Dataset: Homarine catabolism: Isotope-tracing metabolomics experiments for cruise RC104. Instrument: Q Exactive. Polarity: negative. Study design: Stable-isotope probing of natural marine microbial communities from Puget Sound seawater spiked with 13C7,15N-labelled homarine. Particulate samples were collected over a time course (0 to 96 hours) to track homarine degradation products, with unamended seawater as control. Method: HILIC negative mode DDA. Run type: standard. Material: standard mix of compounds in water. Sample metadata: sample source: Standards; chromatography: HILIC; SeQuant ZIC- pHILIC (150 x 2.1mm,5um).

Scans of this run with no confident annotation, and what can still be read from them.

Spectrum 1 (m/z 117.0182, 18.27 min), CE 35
strong (>30%): 73.028 [C3H5O2-] 99.925
medium (5-30%): 59.013 [C2H3O2-] 74.993 90.009 99.008 [C4H3O3-] 117.019 [precursor]
weak (<5%): 65.013 76.990
Annotation: C4H5O4-; most likely C4H6O4 as [M-H]-. No structure assigned. The spectrum may be mixed.
Structure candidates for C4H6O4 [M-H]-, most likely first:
Succinic acid, O=C(O)CCC(=O)O 0.12
2-(2-hydroxyoxiran-2-yl)acetic acid, O=C(O)CC1(O)CO1 0.06
Erythronolactone, O=C1OCC(O)C1O 0.06
3-Methoxy-3-oxopropanoic acid, COC(=O)CC(=O)O 0.04
something else 0.72

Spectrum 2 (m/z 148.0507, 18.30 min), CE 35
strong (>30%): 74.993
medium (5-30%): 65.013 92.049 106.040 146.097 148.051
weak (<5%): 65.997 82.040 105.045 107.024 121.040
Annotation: Neutral losses: C2H2O to 106.040.

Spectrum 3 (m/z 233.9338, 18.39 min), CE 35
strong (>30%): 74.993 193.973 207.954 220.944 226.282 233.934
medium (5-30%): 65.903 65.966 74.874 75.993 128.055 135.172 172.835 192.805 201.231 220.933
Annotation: Likely inorganic or metal-containing ion.

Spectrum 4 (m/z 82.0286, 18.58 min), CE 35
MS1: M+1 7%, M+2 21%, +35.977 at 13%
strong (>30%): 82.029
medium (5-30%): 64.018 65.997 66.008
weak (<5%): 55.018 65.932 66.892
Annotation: Neutral losses: H2O to 64.018, HCN to 55.018. Low-mass fragments fit 55.018 C3H3O-.

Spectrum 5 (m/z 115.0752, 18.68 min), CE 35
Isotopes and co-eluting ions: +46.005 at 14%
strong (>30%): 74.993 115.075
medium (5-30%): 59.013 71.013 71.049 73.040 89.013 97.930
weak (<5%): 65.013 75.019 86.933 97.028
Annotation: Low-mass fragments fit 73.040 C2H5N2O-, 71.013 C3H3O2-, 59.013 C2H3O2-.

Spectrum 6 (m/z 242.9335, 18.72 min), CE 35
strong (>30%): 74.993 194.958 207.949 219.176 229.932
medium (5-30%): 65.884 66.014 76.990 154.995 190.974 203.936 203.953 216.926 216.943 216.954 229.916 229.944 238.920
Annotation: Likely inorganic or metal-containing ion.

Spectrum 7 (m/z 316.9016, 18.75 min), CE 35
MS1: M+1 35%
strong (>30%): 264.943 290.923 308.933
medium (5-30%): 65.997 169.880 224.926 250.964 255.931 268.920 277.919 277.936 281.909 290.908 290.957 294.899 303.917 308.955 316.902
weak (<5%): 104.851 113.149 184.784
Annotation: Likely inorganic or metal-containing ion.

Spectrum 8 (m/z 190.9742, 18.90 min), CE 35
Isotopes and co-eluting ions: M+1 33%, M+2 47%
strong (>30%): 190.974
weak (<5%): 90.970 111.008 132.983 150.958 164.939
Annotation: Neutral losses: HPO3 to 111.008. Low-mass fragments fit 111.008 C5H3O3-.

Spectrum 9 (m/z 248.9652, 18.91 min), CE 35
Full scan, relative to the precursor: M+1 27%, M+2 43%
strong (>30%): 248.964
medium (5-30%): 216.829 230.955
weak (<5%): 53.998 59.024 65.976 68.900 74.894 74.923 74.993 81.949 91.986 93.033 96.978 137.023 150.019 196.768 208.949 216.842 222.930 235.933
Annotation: Likely inorganic or metal-containing ion.

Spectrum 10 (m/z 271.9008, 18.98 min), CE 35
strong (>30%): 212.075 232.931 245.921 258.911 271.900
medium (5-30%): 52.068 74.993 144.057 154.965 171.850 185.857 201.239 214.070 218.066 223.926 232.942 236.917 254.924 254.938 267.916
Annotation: Likely inorganic or metal-containing ion.

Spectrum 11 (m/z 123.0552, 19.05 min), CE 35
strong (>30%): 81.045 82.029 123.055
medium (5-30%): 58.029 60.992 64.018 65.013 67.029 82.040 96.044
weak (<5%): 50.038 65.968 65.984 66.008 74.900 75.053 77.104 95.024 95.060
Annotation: Neutral losses: HCN to 96.044, C2H2O to 81.045. Candidate ion formulas, none certain: C6H7N2O- (68% of fragment height). If right, neutral C6H8N2O, [M-H]-. Assuming C6H7N2O-: fragment formulas: 96.044 C5H6NO-, 82.029 C4H4NO-, 81.045 C4H5N2-, 67.029 C3H3N2-, 65.013 C3HN2-, 64.018 C4H2N-, 58.029 C2H4NO-.

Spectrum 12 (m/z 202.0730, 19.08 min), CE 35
strong (>30%): 74.993 106.040 [C5H4N3-] 132.056 [C7H6N3-] 133.040 [C7H5N2O-] 133.051 [C6H5N4-] 162.054 175.062 [C8H7N4O-] 202.073 [precursor]
medium (5-30%): 65.013 [C3HN2-] 82.040 [C3H4N3-] 91.101 120.043 121.051 [C5H5N4-] 129.851 129.998 160.051 [C8H6N3O-] 175.975
Annotation: Tentative composition C9H8N5O-.

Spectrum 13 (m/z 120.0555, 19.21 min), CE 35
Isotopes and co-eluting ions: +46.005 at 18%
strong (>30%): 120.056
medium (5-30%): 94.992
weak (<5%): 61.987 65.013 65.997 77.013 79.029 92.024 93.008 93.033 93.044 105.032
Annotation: Neutral losses: HCN to 93.044, C2H4 to 92.024.

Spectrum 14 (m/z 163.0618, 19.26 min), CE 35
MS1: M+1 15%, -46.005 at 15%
strong (>30%): 82.040 [C3H4N3-] 121.051 [C5H5N4-]
medium (5-30%): 56.995 65.013 [C3HN2-] 81.045 [C4H5N2-] 95.060 [C5H7N2-] 120.043 120.056 [C6H6N3-] 121.040 [C6H5N2O-] 136.051 [C6H6N3O-] 146.035 [C7H4N3O-] 163.062 [precursor]
weak (<5%): 65.997 [C3NO-] 66.009 92.024 [C4H2N3-] 97.039 105.045 106.040 [C5H4N3-] 109.040 119.024 122.035 122.966
Annotation: Tentative composition C7H7N4O-. This ion alone may not settle the call.

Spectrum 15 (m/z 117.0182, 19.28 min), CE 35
strong (>30%): 73.028 [C3H5O2-] 90.009 99.925
medium (5-30%): 59.013 [C2H3O2-] 74.993 76.990 99.007 [C4H3O3-] 117.019 [precursor]
weak (<5%): 58.029 60.992 64.018 65.013 74.907 75.993 83.019
Annotation: C4H5O4-; most likely C4H6O4 as [M-H]-. No structure assigned.
Structure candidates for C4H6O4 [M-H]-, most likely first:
Succinic acid, O=C(O)CCC(=O)O 0.12
2-(2-hydroxyoxiran-2-yl)acetic acid, O=C(O)CC1(O)CO1 0.06
Erythronolactone, O=C1OCC(O)C1O 0.06
3-Methoxy-3-oxopropanoic acid, COC(=O)CC(=O)O 0.04
something else 0.72

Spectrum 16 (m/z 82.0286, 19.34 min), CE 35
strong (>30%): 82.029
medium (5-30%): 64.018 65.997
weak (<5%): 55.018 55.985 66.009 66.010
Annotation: Neutral losses: H2O to 64.018, HCN to 55.018. Low-mass fragments fit 55.018 C3H3O-.

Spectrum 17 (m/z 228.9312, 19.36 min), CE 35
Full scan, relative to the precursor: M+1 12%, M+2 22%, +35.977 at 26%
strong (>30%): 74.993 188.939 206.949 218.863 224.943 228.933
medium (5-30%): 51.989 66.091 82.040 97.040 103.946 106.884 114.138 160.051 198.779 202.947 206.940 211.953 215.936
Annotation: Likely inorganic or metal-containing ion.

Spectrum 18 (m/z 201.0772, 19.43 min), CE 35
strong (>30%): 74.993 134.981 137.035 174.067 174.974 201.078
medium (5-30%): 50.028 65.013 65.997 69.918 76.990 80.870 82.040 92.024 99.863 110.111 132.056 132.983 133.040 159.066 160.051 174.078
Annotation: Tentative composition C9H13O5-. This ion alone may not settle the call. Much of the strong signal is not assigned to this ion.

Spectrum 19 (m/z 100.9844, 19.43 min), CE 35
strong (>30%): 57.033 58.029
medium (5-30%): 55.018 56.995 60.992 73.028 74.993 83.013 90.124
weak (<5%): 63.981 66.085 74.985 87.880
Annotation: No annotation. The spectrum may be mixed.

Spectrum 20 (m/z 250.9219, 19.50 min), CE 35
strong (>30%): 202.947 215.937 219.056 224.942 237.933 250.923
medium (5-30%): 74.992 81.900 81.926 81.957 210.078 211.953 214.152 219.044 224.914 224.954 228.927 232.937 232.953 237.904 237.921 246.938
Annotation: Likely inorganic or metal-containing ion.

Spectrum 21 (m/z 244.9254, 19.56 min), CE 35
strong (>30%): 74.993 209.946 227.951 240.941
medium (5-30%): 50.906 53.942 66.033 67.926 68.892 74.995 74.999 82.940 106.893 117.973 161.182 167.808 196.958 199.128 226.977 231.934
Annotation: Likely inorganic or metal-containing ion.

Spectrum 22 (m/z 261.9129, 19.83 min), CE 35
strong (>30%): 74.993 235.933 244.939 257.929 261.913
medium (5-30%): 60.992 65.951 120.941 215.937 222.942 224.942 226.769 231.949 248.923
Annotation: Likely inorganic or metal-containing ion.
